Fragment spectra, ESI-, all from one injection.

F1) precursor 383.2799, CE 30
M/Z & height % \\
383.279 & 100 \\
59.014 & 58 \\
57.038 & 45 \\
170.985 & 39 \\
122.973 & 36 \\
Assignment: Composition C22H39O5-; not identified further. The spectrum may be mixed. It comes off at 7.8 min.

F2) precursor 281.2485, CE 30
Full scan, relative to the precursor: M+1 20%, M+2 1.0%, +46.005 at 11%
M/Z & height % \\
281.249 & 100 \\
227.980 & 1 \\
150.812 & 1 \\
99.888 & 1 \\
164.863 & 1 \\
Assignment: Ion formula probably C18H33O2-. Possibly formed in the source. It comes off at 7.8 min.

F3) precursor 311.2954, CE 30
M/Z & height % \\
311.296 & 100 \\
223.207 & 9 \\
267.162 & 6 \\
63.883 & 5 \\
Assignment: Composition C20H39O2-; not identified further. The spectrum may be mixed. It comes off at 7.8 min.

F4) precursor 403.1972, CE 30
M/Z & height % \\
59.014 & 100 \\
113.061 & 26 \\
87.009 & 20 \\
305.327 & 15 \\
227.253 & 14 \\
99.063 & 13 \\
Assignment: Ion formula probably C19H31O9-. (p = 0.75) The spectrum may be mixed. It comes off at 7.8 min.
Annotated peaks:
  113.061 C6H9O2-
  87.009 C3H3O3-
  59.014 C2H3O2-

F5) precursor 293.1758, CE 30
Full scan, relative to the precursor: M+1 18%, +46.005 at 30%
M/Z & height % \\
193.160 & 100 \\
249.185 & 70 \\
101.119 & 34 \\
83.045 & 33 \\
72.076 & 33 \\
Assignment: Composition C17H25O4-; not identified further. It comes off at 7.8 min.

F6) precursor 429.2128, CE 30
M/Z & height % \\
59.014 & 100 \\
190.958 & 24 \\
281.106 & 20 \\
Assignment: Composition C21H33O9-; not identified further. This scan alone may not settle the call. (p = 0.97) The spectrum may be mixed. It comes off at 7.8 min.
Annotated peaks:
  59.014 C2H3O2-

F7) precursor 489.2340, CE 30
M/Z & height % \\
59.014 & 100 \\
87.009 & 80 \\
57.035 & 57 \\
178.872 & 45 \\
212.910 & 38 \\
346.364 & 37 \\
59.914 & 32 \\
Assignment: Ion formula probably C23H37O11-. This scan alone may not settle the call. (p = 0.70) The spectrum may be mixed. It comes off at 7.8 min.
Annotated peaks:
  87.009 C3H3O3-
  59.014 C2H3O2-
  57.035 C3H5O-

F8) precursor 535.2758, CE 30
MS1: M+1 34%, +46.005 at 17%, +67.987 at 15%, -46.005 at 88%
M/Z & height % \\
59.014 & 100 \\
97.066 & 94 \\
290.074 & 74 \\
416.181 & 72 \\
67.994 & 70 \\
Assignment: Ion formula probably C25H43O12-. Another ion of the same compound would help confirm this. It comes off at 7.8 min.

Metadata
Sample origin: Caenorhabditis elegans
MS platform: Thermo Orbitrap ID-X Tribrid
Study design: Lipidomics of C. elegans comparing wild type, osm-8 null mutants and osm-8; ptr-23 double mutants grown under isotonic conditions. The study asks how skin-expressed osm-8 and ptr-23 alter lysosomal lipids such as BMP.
This injection: genotype: wild type; material: whole worms (day 1 adults); time: day 1 adult; method: negative mode lipidomics, C18; medium: NGM plates with OP50, 51 mM NaCl
Dataset: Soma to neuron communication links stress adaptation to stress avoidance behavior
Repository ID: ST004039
